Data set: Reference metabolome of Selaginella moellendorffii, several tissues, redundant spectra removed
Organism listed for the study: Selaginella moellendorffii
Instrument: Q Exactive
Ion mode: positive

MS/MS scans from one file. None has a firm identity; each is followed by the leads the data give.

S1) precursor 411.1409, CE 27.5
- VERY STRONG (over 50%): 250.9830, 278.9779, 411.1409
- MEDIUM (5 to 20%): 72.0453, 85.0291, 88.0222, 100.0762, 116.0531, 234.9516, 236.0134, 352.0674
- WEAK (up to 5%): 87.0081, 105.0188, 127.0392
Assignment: Losses from the precursor: C3H9N to 352.0674. Fragments with one fitting formula: 100.0762 C5H10NO+, 85.0291 C4H5O2+. Ranked ion formulas (unconfirmed): C19H27N2O4S2+ (score 0.11, explains 60%). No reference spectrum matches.

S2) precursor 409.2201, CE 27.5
- VERY STRONG (over 50%): 409.2195 [C20H34NaO7+ (precursor)]
- WEAK (up to 5%): 68.9515, 105.0707 [C8H9+], 167.0704 [C9H11O3+], 335.1828 [C17H28NaO5+ loss of C3H6O2], 375.8502
Assignment: Likely formula C20H34O7 ([M+Na]+, ion C20H34NaO7+).

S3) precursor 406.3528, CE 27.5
- VERY STRONG (over 50%): 300.2897 [C18H38NO2+], 406.3528 [C22H48NO5+ (precursor)]
- STRONG (20 to 50%): 344.3159 [C20H42NO3+ loss of C2H6O2]
- MEDIUM (5 to 20%): 70.0660 [C4H8N+], 132.1020 [C6H14NO2+], 146.1176 [C7H16NO2+]
- WEAK (up to 5%): 57.0708 [C4H9+], 84.0814 [C5H10N+], 86.0972 [C5H12N+], 114.0915, 176.1287 [C8H18NO3+], 212.2375 [C14H30N+], 238.2526, 256.2639 [C16H34NO+]
Assignment: [M+H]+ of C22H47NO5; a weak lead is CCCCCCCCCCCCN(CCOCCO)CCOCCOCCO or something close to it. Likely class: Organonitrogen compounds.
Chance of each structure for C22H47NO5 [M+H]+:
  CCCCCCCCCCCCN(CCOCCO)CCOCCOCCO: 70%
  CCCCCCCCCCCCN(CCO)CCOCCOCCOCCO: 3%
  not listed: 27%

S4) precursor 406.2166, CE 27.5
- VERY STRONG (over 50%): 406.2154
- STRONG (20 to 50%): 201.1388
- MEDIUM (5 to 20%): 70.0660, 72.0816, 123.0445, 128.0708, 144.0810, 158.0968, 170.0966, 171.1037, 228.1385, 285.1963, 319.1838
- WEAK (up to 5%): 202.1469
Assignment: Fragments with one fitting formula: 170.0966 C12H12N+, 158.0968 C11H12N+, 144.0810 C10H10N+, 128.0708 C6H10NO2+, 123.0445 C7H7O2+. Ranked ion formulas (unconfirmed): C21H32N3O3S+ (score 0.17, explains 84%). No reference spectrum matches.

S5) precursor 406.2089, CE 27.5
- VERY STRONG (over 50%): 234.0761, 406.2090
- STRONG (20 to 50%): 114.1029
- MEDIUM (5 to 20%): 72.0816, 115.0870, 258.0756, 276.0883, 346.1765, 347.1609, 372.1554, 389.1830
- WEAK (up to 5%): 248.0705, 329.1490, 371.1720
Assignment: Losses from the precursor: NH3 to 389.1830. Fragments with one fitting formula: 115.0870 C5H11N2O+, 114.1029 C5H12N3+. No confident formula. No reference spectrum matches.

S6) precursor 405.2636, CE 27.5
- VERY STRONG (over 50%): 177.0547 [C10H9O3+]
- STRONG (20 to 50%): 145.0285 [C9H5O2+]
- MEDIUM (5 to 20%): 117.0337 [C8H5O+]
- WEAK (up to 5%): 149.0599
Assignment: Likely formula C24H36O5 ([M+H]+, ion C24H37O5+).

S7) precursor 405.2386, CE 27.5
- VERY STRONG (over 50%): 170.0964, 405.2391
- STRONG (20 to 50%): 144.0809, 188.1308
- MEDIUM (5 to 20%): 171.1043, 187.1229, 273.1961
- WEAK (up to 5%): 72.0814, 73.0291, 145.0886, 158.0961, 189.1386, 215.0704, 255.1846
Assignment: Losses from the precursor: C5H8O4 to 273.1961. Ranked ion formulas (unconfirmed): C22H33N2O5+ (score 0.72, explains 88%). The first would be C22H32N2O5 as [M+H]+. If C22H33N2O5+: fragments: 273.1961 C17H25N2O+, 215.0704 C13H11O3+, 189.1386 C12H17N2+, 187.1229 C12H15N2+, 170.0964 C12H12N+, 158.0961 C11H12N+, 144.0809 C10H10N+, 72.0814 C4H10N+. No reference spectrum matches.

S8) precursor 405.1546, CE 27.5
- VERY STRONG (over 50%): 357.1332 [C20H21O6+ loss of CH4O2]
- STRONG (20 to 50%): 161.0598 [C10H9O2+], 167.0703 [C9H11O3+], 283.0963 [C17H15O4+], 315.1230 [C18H19O5+ loss of C3H6O3]
- MEDIUM (5 to 20%): 191.0702 [C11H11O3+], 203.0705 [C12H11O3+], 205.0861 [C12H13O3+], 223.0754 [C15H11O2+], 251.0700, 255.1012 [C16H15O3+], 325.1065 [C19H17O5+ loss of C2H8O3], 375.1441 [C20H23O7+ loss of CH2O], 387.1425
Assignment: Likely formula C21H24O8 ([M+H]+, ion C21H25O8+).

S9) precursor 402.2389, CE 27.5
- VERY STRONG (over 50%): 170.0965 [C12H12N+], 402.2391 [C22H32N3O4+ (precursor)]
- STRONG (20 to 50%): 144.0809 [C10H10N+], 171.1043 [C12H13N+•], 202.1467 [C13H18N2+•]
- WEAK (up to 5%): 201.1386 [C13H17N2+]
Assignment: Tentative composition C22H32N3O4+.

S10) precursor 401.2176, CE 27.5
- VERY STRONG (over 50%): 83.0863 [C6H11+], 401.2169 [C20H33O8+ (precursor)]
- STRONG (20 to 50%): 55.0553 [C4H7+], 97.1017 [C7H13+], 111.0809 [C7H11O+], 125.0964 [C8H13O+]
- MEDIUM (5 to 20%): 69.0708 [C5H9+], 81.0704 [C6H9+], 107.0859 [C8H11+], 167.0698 [C9H11O3+], 175.0966 [C8H15O4+], 189.1118 [C9H17O4+], 213.1120 [C11H17O4+], 227.1278 [C12H19O4+]
Assignment: Tentative composition C20H33O8+.

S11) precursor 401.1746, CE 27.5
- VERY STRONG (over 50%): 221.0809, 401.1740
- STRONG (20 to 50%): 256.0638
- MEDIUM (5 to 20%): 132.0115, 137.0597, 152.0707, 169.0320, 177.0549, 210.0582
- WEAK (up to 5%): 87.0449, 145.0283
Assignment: Ranked ion formulas (unconfirmed): C18H29N2O6S+ (score 0.59, explains 95%). The first would be C18H28N2O6S as [M+H]+. If C18H29N2O6S+: fragments: 256.0638 C11H14NO4S+, 221.0809 C12H13O4+, 210.0582 C10H12NO2S+, 177.0549 C10H9O3+, 169.0320 C8H9O2S+, 152.0707 C8H10NO2+, 137.0597 C8H9O2+, 132.0115 C4H6NO2S+, 87.0449 C4H7O2+. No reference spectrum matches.

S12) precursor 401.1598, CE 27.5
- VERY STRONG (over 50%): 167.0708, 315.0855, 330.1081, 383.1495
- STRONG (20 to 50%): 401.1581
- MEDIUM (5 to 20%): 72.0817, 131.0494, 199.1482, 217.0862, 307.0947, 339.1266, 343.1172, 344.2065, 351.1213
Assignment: Composition C22H25O7+; not identified further.

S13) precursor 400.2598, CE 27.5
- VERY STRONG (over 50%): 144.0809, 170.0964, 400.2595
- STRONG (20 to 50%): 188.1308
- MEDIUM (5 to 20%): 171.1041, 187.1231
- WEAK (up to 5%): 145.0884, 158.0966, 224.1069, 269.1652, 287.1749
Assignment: Ranked ion formulas (unconfirmed): C23H34N3O3+ (score 0.83, explains 94%). The first would be C23H33N3O3 as [M+H]+. If C23H34N3O3+: fragments: 269.1652 C17H21N2O+, 224.1069 C15H14NO+, 187.1231 C12H15N2+, 170.0964 C12H12N+, 158.0966 C11H12N+, 144.0809 C10H10N+. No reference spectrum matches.

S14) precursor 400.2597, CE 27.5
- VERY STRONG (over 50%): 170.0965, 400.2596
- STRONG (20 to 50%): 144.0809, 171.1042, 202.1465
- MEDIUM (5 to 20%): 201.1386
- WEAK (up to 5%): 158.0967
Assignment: Ranked ion formulas (unconfirmed): C23H34N3O3+ (score 0.87, explains 100%). The first would be C23H33N3O3 as [M+H]+. If C23H34N3O3+: assigned ions: 201.1386 C13H17N2+, 170.0965 C12H12N+, 144.0809 C10H10N+. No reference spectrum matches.

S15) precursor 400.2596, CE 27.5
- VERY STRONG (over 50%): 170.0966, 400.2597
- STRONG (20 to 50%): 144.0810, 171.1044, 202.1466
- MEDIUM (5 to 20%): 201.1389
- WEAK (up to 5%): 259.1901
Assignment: Ranked ion formulas (unconfirmed): C23H34N3O3+ (score 0.85, explains 100%). The first would be C23H33N3O3 as [M+H]+. If C23H34N3O3+: fragments: 201.1389 C13H17N2+, 170.0966 C12H12N+, 144.0810 C10H10N+. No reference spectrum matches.

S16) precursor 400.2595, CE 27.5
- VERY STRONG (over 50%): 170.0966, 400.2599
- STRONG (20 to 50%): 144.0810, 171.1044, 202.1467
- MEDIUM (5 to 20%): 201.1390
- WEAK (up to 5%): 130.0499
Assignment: Ranked ion formulas (unconfirmed): C23H34N3O3+ (score 0.84, explains 96%). The first would be C23H33N3O3 as [M+H]+. If C23H34N3O3+: peaks explained: 201.1390 C13H17N2+, 170.0966 C12H12N+, 144.0810 C10H10N+. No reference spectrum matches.

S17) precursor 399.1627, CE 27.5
- VERY STRONG (over 50%): 399.1625 [C17H28NaO9+ (precursor)]
- MEDIUM (5 to 20%): 287.0376 [C9H12NaO9+], 355.1727 [C16H28NaO7+ loss of CO2]
- WEAK (up to 5%): 69.0710 [C5H9+], 104.0469, 243.0491, 289.0541 [C9H14NaO9+]
Assignment: Likely formula C17H28O9 ([M+Na]+, ion C17H28NaO9+).
Chance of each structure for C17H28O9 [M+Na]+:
  CCCCCCCCOC1=C(O)C(=O)OC1(C(=O)C(O)CO)C(O)CO: 7%
  C=CC(CCCCC)OC1OC(COC(=O)CC(=O)O)C(O)C(O)C1O (in silico): 7%
  CCCCCCCCOC1=C(OC(=O)C(O)CO)C(C(O)CO)OC1=O: 4%
  not listed: 82%

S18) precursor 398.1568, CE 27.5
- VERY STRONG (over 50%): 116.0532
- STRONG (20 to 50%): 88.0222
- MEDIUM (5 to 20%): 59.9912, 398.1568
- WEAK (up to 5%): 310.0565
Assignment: Ranked ion formulas (unconfirmed): C18H28N3O3S2+ (score 0.50, explains 87%). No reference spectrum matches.

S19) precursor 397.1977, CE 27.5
- VERY STRONG (over 50%): 147.0441 [C9H7O2+]
- STRONG (20 to 50%): 397.1980 [C19H29N2O7+ (precursor)]
- MEDIUM (5 to 20%): 72.0816 [C4H10N+]
- WEAK (up to 5%): 89.1080, 119.0495 [C8H7O+], 163.0389, 218.1172, 235.1443
Assignment: Likely formula C19H28N2O7 ([M+H]+, ion C19H29N2O7+).
Chance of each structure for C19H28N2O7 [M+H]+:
  NCCCCNC(=O)C=Cc1ccc(OC2OC(CO)C(O)C(O)C2O)cc1 (in silico): 12%
  NCCCCNC(=O)C=Cc1ccc(OC2C(CO)OC(O)C(O)C2O)cc1 (in silico): 5%
  not listed: 83%

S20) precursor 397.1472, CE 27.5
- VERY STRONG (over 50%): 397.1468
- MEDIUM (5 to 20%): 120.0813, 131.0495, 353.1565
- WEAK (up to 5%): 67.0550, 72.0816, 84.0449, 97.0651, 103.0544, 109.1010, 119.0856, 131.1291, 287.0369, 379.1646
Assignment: Fragments with one fitting formula: 131.1291 C5H15N4+, 120.0813 C8H10N+, 119.0856 C9H11+, 109.1010 C8H13+, 103.0544 C8H7+, 97.0651 C6H9O+, 84.0449 C4H6NO+. Often a marker: 120.0813 (phenylalanine immonium); isomers are possible. Ranked ion formulas (unconfirmed): C15H21N6O7+ (score 0.19, explains 73%). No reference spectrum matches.

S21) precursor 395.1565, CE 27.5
- VERY STRONG (over 50%): 395.1566 [C17H23N4O7+ (precursor)]
- STRONG (20 to 50%): 246.1123 [C14H16NO3+], 274.1070 [C15H16NO4+]
- MEDIUM (5 to 20%): 232.0960 [C11H12N4O2+•], 256.0966 [C15H14NO3+], 263.1400 [C14H19N2O3+], 276.0865 [C14H14NO5+], 288.1343 [C15H18N3O3+], 291.1333, 316.1292 [C16H18N3O4+ loss of CH5NO3], 318.0982 [C16H16NO6+ loss of CH7N3O], 333.1552 [C16H21N4O4+ loss of CH2O3], 336.1078 [C16H18NO7+ loss of CH5N3], 378.1295 [C17H20N3O7+ loss of NH3]
Assignment: Likely formula C17H22N4O7 ([M+H]+, ion C17H23N4O7+).

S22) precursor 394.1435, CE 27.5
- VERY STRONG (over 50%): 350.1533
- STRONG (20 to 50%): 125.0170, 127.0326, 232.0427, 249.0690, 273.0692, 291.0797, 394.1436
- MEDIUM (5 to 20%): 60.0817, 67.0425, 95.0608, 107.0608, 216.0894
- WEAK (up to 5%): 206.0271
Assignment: Losses from the precursor: CO2 to 350.1533. Ranked ion formulas (unconfirmed): C18H24N3O5S+ (score 0.73, explains 90%). The first would be C18H23N3O5S as [M+H]+. If C18H24N3O5S+: assigned ions: 350.1533 C17H24N3O3S+, 291.0797 C14H15N2O3S+, 273.0692 C14H13N2O2S+, 249.0690 C12H13N2O2S+, 232.0427 C12H10NO2S+, 206.0271 C10H8NO2S+, 127.0326 C5H7N2S+, 125.0170 C5H5N2S+, 107.0608 C6H7N2+, 95.0608 C5H7N2+, 60.0817 C3H10N+. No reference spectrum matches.

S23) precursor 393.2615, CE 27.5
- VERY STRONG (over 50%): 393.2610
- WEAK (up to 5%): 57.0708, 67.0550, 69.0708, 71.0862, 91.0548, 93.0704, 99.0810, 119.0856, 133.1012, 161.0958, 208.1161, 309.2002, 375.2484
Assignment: Fragments with one fitting formula: 133.1012 C10H13+, 119.0856 C9H11+, 99.0810 C6H11O+, 93.0704 C7H9+, 91.0548 C7H7+, 71.0862 C5H11+. Often a marker: 91.0548 (benzyl or tropylium); isomers are possible. No confident formula. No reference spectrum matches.

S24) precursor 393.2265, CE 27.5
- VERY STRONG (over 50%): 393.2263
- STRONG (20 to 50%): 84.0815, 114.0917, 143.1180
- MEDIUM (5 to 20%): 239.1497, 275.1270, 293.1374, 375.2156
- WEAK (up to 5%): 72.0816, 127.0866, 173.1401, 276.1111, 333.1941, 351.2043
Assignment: Losses from the precursor: H2O to 375.2156. Fragments with one fitting formula: 143.1180 C7H15N2O+, 114.0917 C6H12NO+, 84.0815 C5H10N+. Often a marker: 84.0815 (lysine or pipecolate immonium); isomers are possible. Ranked ion formulas (unconfirmed): C17H34ClN4O4+ (score 0.30, explains 85%); C21H30N4NaO2+ (score 0.15, explains 85%). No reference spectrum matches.

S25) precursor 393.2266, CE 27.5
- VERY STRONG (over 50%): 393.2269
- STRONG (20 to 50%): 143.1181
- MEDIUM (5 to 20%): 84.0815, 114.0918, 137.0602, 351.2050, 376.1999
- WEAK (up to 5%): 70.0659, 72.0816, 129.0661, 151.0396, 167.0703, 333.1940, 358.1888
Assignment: Losses from the precursor: NH3 to 376.1999, H2O + NH3 to 358.1888. Fragments with one fitting formula: 143.1181 C7H15N2O+, 137.0602 C8H9O2+, 129.0661 C5H9N2O2+, 114.0918 C6H12NO+. No confident formula. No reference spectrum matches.

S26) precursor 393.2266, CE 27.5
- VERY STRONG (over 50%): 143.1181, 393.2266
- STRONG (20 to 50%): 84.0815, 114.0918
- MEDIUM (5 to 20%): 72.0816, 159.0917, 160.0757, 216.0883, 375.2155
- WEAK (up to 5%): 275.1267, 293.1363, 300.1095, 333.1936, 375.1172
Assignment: Losses from the precursor: H2O to 375.2155. Fragments with one fitting formula: 159.0917 C10H11N2+, 143.1181 C7H15N2O+, 114.0918 C6H12NO+. No confident formula. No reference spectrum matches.

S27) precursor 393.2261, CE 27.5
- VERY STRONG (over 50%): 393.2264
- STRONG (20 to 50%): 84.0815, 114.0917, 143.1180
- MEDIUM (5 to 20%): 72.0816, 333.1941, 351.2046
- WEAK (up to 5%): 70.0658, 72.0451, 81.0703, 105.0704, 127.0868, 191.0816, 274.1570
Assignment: Fragments with one fitting formula: 143.1180 C7H15N2O+, 127.0868 C6H11N2O+, 114.0917 C6H12NO+, 105.0704 C8H9+, 84.0815 C5H10N+, 72.0451 C3H6NO+, 70.0658 C4H8N+. Often a marker: 84.0815 (lysine or pipecolate immonium); isomers are possible. Ranked ion formulas (unconfirmed): C18H29N6O4+ (score 0.46, explains 85%). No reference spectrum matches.

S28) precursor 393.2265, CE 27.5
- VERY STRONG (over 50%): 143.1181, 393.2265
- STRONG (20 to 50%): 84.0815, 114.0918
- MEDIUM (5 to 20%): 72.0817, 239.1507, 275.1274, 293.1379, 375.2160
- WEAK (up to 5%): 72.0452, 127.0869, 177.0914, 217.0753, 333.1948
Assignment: Losses from the precursor: H2O to 375.2160. Fragments with one fitting formula: 143.1181 C7H15N2O+, 114.0918 C6H12NO+, 84.0815 C5H10N+. Often a marker: 84.0815 (lysine or pipecolate immonium); isomers are possible. Ranked ion formulas (unconfirmed): C17H34ClN4O4+ (score 0.14, explains 85%). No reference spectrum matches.

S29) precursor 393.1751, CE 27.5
- VERY STRONG (over 50%): 67.0552 [C5H7+], 85.0291 [C4H5O2+], 105.0187 [C3H5O4+], 109.1016 [C8H13+]
- STRONG (20 to 50%): 69.0343 [C4H5O+], 87.0083 [C3H3O3+], 97.0290 [C5H5O2+], 127.0392 [C6H7O3+], 127.1120 [C8H15O+]
- MEDIUM (5 to 20%): 81.0344 [C5H5O+], 85.0656 [C5H9O+], 109.0287 [C6H5O2+], 145.0497 [C6H9O4+], 231.0498 [C9H11O7+]
Assignment: Likely formula C17H28O10 ([M+H]+, ion C17H29O10+).
